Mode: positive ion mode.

MsmsSpectrum(spectrum="S1", precursor_mz=425.2435, mz=[118.0662, 146.0593, 151.0748, 164.0698, 165.0768, 166.0785, 179.1063, 260.1652, 289.1967, 425.2446], intensity=[89, 76, 124, 248, 723, 77, 49, 92, 65, 999], assignment=["", "C9H8NO+", "C9H11O2+", "C9H10NO2+", "C9H11NO2+•", "", "C11H15O2+", "", "", "C25H33N2O4+ (precursor)"])
Interpretation: Best ion formula, uncertain: C25H33N2O4+. Retention 173 s.

MsmsSpectrum(spectrum="S2", precursor_mz=471.2845, mz=[166.0642, 181.0864, 291.2066, 292.2052, 303.2099, 317.2228, 345.1449, 346.1483, 455.2542, 471.2865], intensity=[47, 373, 216, 50, 53, 169, 554, 54, 63, 999], assignment=["C12H8N+", "", "C17H27N2O2+ loss of C10H12O3", "C21H26N+ loss of C6H13NO5", "C23H27+ loss of C4H12N2O5", "C19H29N2O2+ loss of C8H10O3", "C18H21N2O5+ loss of C9H18", "", "C26H35N2O5+ loss of CH4", "C27H39N2O5+ (precursor)"])
Interpretation: Best ion formula, uncertain: C27H39N2O5+. Retention 177 s.
Possible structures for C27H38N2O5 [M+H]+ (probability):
- CCCC(C#N)(CCCN(C)CCc1cc(O)c(OC)c(OC)c1)c1ccc(OC)c(OC)c1 (in silico): 0.11
- something else: 0.89

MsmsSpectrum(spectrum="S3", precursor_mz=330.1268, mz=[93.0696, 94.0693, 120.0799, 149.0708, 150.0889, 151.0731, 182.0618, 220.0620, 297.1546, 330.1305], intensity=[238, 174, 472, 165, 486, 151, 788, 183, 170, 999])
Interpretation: By mass alone: 120.0799 C8H10N+, 93.0696 C7H9+. Retention 167 s.

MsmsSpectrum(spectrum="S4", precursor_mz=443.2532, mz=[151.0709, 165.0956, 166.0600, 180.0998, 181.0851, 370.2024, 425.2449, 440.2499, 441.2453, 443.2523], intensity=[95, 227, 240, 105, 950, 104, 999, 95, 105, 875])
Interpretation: Unassigned. Retention 174 s.

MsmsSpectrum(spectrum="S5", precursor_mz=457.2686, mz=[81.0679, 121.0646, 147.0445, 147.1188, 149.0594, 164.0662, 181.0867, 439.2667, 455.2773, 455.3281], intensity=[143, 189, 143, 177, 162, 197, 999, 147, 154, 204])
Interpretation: The ion is C26H37N2O5+. A better scan would help confirm this. Retention 183 s.

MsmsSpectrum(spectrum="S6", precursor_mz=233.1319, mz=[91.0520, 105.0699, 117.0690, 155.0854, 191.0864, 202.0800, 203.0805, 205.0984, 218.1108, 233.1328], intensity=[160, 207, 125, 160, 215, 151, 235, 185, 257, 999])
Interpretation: Best ion formula, uncertain: C18H17+. Possibly formed in the source. Retention 188 s.

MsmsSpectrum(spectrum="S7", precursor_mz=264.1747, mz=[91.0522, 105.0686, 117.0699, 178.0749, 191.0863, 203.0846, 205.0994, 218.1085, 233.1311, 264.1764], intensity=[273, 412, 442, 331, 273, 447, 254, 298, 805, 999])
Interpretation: Formula candidates: C19H22N+ (score 0.89, explains 42%). If right, neutral C19H21N, [M+H]+. If C19H22N+: assigned ions: 233.1311 C18H17+, 205.0994 C16H13+, 117.0699 C9H9+, 105.0686 C8H9+. Losses from the precursor: CH5N to 233.1311. Retention 185 s.

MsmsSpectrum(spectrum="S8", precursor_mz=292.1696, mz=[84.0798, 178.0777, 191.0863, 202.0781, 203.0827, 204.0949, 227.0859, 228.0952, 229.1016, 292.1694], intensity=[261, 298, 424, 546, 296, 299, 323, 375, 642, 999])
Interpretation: By mass alone: 84.0798 C5H10N+. Retention 171 s.

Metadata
Sample origin: Homo sapiens
Mass spectrometer: maXis
Clinical group: liver cirrhosis
Extract: methanol-water (1:1)
Material: feces
Method: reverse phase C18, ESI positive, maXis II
Data set: twin study
Accession: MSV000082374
